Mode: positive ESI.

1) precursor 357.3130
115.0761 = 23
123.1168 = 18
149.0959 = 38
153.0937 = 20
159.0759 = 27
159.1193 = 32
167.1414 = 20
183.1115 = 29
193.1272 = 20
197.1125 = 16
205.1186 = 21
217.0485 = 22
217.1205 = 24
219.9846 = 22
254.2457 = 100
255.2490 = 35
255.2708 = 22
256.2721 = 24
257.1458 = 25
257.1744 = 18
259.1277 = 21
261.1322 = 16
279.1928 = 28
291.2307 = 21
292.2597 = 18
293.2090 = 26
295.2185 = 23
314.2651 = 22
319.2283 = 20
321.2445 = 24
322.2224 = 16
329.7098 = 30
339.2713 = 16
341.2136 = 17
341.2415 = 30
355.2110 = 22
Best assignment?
Tentative composition C20H41N2O3+. This scan alone may not settle the call. Elutes at 295 s.

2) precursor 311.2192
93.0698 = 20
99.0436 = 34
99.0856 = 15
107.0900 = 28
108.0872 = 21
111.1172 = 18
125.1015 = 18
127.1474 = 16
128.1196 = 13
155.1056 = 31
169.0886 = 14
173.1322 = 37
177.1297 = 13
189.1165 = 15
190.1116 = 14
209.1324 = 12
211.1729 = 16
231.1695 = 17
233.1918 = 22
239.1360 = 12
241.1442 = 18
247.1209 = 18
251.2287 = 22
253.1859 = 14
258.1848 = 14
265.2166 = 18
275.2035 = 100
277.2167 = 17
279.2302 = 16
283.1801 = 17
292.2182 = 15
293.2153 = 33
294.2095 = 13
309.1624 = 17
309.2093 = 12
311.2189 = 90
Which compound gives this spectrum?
Ion formula C18H31O4+; adduct and structure open. This scan alone may not settle the call. Much of the strong signal is not assigned to this ion. Elutes at 296 s.

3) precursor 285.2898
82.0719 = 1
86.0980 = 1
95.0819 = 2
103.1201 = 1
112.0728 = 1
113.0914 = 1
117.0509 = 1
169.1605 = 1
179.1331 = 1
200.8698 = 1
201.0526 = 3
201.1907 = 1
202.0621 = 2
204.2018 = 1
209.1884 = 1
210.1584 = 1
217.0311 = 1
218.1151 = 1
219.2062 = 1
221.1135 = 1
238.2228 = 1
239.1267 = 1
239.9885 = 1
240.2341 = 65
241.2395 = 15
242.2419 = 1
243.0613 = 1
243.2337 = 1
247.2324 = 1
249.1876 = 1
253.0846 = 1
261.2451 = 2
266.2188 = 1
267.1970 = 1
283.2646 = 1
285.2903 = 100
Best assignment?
Ion C17H37N2O+, likely [M+H]+ of C17H36N2O; structure open. Confidence 0.79. Elutes at 297 s.
Ranked candidates for C17H36N2O [M+H]+: N-[2-(dimethylamino)ethyl]tridecanamide, CCCCCCCCCCCCC(=O)NCCN(C)C (14%); N-[3-(Dimethylamino)propyl]dodecanamide, CCCCCCCCCCCC(=O)NCCCN(C)C (11%); N-[3-(ethylamino)propyl]dodecanamide, CCCCCCCCCCCC(=O)NCCCNCC (6%); not listed (69%)
Peaks: 285.2903 = C17H37N2O+ (precursor); 240.2341 = C15H30NO+

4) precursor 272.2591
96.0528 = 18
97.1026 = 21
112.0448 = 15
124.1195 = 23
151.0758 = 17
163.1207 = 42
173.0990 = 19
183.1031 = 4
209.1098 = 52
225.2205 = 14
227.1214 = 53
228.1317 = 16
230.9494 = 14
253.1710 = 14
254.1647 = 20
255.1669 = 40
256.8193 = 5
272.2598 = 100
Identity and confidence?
Ion formula C16H34NO2+; adduct and structure open. This scan alone may not settle the call. Much of the strong signal is not assigned to this ion. Elutes at 297 s.

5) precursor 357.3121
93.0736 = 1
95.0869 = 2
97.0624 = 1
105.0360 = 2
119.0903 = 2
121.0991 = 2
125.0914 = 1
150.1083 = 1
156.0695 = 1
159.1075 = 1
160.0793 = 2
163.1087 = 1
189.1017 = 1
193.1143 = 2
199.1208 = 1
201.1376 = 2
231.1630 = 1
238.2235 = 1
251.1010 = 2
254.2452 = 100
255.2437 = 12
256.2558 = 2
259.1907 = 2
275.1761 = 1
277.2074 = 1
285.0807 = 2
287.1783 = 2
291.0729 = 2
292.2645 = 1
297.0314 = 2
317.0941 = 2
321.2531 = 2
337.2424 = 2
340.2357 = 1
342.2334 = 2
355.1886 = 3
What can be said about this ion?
Ion formula C20H41N2O3+; adduct and structure open. This scan alone may not settle the call. Much of the strong signal is not assigned to this ion. Elutes at 299 s.

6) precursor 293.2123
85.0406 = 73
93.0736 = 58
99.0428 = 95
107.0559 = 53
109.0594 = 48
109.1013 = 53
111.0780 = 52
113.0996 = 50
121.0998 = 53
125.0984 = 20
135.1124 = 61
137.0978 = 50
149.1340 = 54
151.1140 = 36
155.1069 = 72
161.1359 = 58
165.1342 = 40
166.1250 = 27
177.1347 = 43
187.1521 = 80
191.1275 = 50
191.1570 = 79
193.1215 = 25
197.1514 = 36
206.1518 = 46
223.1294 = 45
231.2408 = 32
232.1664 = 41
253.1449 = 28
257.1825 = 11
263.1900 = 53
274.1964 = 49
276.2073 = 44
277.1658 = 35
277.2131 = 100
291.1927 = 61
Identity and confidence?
Low-mass fragments fit 109.1013 C8H13+, 85.0406 C3H5N2O+. Elutes at 305 s.

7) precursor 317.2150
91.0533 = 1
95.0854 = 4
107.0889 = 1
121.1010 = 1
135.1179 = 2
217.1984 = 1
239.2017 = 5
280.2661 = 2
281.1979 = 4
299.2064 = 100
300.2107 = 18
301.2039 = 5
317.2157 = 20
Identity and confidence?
Tentative composition C17H33O3S+. Confidence 0.61. Elutes at 305 s.
Peaks: 317.2157 = C17H33O3S+ (precursor); 299.2064 = C17H31O2S+; 239.2017 = C15H27O2+

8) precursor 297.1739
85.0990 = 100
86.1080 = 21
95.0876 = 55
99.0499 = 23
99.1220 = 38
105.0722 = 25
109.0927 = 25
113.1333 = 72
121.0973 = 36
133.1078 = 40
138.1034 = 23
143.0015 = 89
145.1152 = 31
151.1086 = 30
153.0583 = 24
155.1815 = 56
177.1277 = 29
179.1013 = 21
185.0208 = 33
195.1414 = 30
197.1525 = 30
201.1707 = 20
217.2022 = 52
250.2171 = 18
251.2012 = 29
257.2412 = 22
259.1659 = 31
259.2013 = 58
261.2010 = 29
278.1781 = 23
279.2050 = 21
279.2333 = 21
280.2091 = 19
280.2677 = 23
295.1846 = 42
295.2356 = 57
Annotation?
Low-mass fragments fit 113.1333 C8H17+. Elutes at 306 s.

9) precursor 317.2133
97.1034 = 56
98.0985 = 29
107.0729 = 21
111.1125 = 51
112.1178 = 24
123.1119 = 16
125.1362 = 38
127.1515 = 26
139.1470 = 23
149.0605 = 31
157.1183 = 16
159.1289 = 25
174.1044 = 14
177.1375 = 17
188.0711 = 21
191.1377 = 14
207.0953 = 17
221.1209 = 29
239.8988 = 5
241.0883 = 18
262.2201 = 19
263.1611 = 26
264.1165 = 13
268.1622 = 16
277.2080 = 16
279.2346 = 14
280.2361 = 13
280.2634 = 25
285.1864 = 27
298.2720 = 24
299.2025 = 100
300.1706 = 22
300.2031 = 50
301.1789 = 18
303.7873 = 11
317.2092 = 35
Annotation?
Ion formula C20H29O3+; adduct and structure open. This scan alone may not settle the call. Much of the strong signal is not assigned to this ion. Elutes at 308 s.

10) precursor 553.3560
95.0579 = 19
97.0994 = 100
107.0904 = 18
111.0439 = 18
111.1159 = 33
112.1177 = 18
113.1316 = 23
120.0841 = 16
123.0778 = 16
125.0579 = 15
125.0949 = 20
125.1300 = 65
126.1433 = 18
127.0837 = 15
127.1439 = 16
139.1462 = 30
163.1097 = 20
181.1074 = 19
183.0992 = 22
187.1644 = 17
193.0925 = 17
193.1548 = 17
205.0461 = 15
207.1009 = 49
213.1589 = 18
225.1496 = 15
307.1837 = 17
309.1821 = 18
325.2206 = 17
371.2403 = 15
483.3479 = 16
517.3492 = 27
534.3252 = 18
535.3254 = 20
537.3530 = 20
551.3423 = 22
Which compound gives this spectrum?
Low-mass fragments fit 113.1316 C8H17+, 111.1159 C8H15+. Elutes at 309 s.

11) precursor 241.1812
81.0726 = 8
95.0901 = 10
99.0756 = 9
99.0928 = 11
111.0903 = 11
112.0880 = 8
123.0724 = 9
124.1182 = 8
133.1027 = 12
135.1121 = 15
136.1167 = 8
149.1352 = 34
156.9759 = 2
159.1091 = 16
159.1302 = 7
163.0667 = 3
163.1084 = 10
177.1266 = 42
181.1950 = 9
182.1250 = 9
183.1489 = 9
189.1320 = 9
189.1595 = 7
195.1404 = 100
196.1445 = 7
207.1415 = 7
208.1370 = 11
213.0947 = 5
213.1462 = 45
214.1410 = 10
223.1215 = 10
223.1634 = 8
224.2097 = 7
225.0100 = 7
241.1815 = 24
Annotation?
Ion formula C14H25O3+; adduct and structure open. This scan alone may not settle the call. Much of the strong signal is not assigned to this ion. Elutes at 310 s.

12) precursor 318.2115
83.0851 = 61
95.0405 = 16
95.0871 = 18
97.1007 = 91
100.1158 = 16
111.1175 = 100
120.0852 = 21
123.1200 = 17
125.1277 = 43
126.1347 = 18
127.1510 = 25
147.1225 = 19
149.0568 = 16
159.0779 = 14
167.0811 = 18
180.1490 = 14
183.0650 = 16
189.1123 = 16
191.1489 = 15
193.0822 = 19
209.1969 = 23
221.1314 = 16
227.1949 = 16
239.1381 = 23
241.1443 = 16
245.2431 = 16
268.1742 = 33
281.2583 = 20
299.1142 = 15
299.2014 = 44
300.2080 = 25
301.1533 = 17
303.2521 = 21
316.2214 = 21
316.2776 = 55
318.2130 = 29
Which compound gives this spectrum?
Tentative composition C16H32NO3S+. This scan alone may not settle the call. Much of the strong signal is not assigned to this ion. Elutes at 310 s.

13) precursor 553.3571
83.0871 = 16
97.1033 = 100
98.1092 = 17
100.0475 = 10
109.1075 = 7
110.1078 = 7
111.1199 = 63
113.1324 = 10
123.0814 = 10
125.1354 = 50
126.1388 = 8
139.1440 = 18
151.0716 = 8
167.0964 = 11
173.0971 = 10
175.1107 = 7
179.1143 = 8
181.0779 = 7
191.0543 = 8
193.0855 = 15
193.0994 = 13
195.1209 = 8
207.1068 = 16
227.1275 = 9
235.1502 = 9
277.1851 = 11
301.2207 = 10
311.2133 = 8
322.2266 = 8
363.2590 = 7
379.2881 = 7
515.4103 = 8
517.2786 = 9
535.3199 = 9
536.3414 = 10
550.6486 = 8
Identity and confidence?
Low-mass fragments fit 123.0814 C8H11O+, 113.1324 C8H17+. Elutes at 311 s.

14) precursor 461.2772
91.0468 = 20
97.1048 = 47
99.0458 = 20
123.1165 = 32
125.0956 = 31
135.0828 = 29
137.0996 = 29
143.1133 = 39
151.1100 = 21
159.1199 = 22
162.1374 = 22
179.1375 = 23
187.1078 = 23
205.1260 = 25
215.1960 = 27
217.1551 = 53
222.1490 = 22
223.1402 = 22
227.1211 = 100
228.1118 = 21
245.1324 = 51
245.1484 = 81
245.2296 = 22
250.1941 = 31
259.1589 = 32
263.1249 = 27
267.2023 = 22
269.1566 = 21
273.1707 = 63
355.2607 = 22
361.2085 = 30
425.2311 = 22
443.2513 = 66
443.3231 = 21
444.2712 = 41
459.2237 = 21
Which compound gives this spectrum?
Tentative composition C23H41O9+. This scan alone may not settle the call. Much of the strong signal is not assigned to this ion. Elutes at 312 s.

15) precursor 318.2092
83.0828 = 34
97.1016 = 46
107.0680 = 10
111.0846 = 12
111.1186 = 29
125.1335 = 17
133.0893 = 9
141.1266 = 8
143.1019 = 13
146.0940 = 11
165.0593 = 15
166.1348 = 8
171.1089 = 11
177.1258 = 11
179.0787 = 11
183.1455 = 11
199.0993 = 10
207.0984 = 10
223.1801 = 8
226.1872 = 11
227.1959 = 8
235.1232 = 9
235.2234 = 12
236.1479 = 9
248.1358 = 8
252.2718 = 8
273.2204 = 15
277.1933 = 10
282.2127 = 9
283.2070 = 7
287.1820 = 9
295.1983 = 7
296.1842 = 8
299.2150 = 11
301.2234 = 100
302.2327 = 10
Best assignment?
Tentative composition C16H32NO3S+. This scan alone may not settle the call. Much of the strong signal is not assigned to this ion. Elutes at 313 s.

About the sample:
Source: Homo sapiens
Instrument: maXis
Preparation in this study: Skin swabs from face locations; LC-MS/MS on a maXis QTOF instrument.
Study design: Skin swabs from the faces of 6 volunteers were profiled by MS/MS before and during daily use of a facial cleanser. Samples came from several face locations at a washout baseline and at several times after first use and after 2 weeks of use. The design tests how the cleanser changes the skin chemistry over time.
Material: facial skin swab
Treatment: Colgate facial cleanser
Time: day 1, 4 hours after first use
Title: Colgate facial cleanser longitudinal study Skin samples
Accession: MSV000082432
